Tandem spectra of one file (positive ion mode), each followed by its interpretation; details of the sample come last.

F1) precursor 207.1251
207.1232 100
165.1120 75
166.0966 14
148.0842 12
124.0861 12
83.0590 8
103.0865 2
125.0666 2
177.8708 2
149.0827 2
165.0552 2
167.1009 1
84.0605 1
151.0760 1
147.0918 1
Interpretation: C10H15N4O+; most likely C10H14N4O as [M+H]+. No structure assigned. tR 9.3 min.
Peaks:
  207.1232 precursor
  166.0966 C8H12N3O+
  165.1120 C8H13N4+
  124.0861 C6H10N3+
  83.0590 C4H7N2+

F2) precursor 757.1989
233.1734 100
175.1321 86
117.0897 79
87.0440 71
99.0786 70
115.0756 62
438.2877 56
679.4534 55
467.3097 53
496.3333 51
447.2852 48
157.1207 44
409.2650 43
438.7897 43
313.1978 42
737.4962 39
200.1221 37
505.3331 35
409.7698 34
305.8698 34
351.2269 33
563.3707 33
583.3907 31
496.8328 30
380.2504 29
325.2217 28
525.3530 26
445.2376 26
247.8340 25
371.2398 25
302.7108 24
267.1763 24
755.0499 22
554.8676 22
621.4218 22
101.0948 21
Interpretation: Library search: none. No formula scored well. By mass alone: 115.0756 C6H11O2+, 87.0440 C4H7O2+. tR 9.3 min.

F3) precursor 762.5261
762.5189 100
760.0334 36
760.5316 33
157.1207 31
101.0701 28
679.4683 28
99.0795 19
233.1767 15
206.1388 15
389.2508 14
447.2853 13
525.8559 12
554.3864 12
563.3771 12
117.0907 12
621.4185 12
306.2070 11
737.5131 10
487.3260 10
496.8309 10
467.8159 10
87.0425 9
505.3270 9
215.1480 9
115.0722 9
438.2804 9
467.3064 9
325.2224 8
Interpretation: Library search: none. No formula scored well. By mass alone: 101.0701 C4H9N2O+, 87.0425 C4H7O2+. tR 9.3 min.

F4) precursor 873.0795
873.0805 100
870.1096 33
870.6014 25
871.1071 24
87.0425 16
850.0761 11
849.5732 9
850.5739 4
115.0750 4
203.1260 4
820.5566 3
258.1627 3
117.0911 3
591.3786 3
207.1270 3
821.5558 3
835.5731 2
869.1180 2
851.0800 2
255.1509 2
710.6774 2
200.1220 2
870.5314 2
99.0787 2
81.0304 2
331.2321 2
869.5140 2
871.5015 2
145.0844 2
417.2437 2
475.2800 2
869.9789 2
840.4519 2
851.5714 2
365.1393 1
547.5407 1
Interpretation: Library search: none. No formula scored well. By mass alone: 117.0911 C6H13O2+, 87.0425 C4H7O2+. tR 9.4 min.

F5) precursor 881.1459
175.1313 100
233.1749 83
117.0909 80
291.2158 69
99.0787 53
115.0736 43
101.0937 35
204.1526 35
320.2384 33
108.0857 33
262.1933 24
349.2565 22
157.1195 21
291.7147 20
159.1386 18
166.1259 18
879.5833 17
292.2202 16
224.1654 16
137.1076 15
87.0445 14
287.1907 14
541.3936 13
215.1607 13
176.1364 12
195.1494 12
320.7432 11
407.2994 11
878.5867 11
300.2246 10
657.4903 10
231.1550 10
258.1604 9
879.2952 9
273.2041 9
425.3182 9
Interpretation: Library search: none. No formula scored well. By mass alone: 117.0909 C6H13O2+, 87.0445 C4H7O2+. tR 9.4 min.

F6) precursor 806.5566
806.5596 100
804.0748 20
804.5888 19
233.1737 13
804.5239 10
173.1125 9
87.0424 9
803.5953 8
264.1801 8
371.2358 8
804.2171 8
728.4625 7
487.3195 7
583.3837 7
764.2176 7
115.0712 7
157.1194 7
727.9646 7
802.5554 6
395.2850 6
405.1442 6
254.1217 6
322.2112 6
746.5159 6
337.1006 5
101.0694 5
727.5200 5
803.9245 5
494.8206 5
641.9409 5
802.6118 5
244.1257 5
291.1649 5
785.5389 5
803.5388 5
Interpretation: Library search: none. No formula scored well. By mass alone: 101.0694 C4H9N2O+, 87.0424 C4H7O2+. tR 9.5 min.

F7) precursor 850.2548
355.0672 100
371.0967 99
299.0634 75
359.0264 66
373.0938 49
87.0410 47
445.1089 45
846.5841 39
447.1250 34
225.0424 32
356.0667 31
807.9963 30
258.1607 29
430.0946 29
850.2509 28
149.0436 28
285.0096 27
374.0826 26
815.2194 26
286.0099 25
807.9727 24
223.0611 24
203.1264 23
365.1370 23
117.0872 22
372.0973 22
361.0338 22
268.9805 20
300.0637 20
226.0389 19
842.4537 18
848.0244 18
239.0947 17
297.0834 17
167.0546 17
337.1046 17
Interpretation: Reads as siloxane background ion. A better scan would help confirm this. tR 9.5 min.

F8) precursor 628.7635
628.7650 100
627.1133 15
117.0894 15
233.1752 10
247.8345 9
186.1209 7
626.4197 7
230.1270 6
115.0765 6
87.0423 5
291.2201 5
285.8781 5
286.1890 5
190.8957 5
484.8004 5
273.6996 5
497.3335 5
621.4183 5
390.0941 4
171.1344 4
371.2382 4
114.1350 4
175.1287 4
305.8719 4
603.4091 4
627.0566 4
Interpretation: Reads as inorganic or metal-containing ion. A better scan would help confirm this. tR 9.5 min.

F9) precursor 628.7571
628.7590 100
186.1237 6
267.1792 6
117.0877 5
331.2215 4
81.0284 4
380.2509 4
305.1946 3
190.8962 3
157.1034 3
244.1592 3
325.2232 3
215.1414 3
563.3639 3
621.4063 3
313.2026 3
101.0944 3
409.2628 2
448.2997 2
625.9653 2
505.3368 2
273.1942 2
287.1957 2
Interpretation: Reads as inorganic or metal-containing ion. A better scan would help confirm this. tR 9.5 min.

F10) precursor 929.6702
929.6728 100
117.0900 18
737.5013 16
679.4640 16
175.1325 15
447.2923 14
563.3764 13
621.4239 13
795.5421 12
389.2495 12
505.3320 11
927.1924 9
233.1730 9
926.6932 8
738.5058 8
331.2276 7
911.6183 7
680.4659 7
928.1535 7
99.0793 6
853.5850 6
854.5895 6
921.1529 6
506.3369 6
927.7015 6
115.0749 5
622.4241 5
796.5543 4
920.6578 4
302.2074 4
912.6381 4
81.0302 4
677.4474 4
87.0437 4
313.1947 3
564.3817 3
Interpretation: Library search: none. No formula scored well. Losses from the precursor: NH3 to 912.6381. By mass alone: 87.0437 C4H7O2+. tR 9.6 min.

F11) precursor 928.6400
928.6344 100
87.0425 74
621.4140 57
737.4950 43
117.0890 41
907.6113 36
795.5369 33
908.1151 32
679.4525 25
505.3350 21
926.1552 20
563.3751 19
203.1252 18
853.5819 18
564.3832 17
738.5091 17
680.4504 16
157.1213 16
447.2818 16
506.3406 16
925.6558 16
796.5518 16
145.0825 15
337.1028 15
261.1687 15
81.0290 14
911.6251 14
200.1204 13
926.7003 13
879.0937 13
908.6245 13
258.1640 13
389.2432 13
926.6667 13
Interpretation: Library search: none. No formula scored well. Losses from the precursor: HF to 908.6245. By mass alone: 87.0425 C4H7O2+. tR 9.7 min.

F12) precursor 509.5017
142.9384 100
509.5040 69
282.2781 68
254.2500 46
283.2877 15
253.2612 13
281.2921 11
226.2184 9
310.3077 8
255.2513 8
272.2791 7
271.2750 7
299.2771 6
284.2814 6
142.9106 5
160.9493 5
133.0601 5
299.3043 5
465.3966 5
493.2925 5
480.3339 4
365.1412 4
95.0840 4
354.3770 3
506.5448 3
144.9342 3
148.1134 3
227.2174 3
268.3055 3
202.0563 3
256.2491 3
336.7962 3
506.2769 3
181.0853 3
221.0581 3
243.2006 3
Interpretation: Composition C32H65N2O2+; not identified further. A better scan would help confirm this. tR 9.7 min.

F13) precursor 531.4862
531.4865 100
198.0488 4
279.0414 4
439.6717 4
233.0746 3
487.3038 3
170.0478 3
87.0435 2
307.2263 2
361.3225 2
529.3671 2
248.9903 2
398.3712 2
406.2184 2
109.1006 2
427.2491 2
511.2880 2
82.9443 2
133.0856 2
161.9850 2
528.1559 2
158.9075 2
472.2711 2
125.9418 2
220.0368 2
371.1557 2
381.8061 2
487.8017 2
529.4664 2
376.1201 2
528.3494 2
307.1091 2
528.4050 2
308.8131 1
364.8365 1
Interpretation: Ion formula probably C32H64N2NaO2+. Another ion of the same compound would help confirm this. tR 9.7 min.

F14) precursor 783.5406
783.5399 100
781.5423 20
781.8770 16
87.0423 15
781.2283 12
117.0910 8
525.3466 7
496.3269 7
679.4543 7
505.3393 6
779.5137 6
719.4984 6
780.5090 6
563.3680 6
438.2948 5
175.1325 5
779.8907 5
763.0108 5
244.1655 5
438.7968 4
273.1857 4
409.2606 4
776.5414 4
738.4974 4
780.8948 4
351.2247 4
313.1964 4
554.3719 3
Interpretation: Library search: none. No formula scored well. By mass alone: 117.0910 C6H13O2+, 87.0423 C4H7O2+. tR 9.8 min.

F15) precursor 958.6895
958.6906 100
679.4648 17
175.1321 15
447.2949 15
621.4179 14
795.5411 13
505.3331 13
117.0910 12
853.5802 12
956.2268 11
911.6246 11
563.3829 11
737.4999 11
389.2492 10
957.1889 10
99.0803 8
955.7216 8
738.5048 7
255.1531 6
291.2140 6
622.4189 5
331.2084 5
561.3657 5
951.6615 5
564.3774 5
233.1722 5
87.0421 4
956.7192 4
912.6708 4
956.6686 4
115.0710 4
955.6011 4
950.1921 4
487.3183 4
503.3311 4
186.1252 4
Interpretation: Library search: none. No formula scored well. By mass alone: 117.0910 C6H13O2+, 99.0803 C6H11O+. tR 9.8 min.

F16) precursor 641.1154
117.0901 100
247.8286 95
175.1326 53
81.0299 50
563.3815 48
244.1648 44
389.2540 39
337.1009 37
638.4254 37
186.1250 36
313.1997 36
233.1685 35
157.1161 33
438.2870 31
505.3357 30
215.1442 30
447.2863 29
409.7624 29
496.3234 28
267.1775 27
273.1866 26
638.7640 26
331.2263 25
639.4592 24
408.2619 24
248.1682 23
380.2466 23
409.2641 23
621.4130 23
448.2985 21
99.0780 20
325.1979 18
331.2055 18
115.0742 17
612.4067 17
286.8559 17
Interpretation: Ion formula probably C30H25O16+. A better scan would help confirm this. Much of the strong signal is not assigned to this ion. tR 9.8 min.

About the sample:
Organism or sample type: Homo sapiens
MS platform: maXis
Preparation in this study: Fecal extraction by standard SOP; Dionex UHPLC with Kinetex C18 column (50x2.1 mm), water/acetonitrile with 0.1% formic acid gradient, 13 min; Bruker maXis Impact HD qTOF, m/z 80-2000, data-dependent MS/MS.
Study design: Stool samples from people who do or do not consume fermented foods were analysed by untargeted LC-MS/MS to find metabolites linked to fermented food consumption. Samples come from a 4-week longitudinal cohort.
Material: feces
Data set: Danone fermentation study
MassIVE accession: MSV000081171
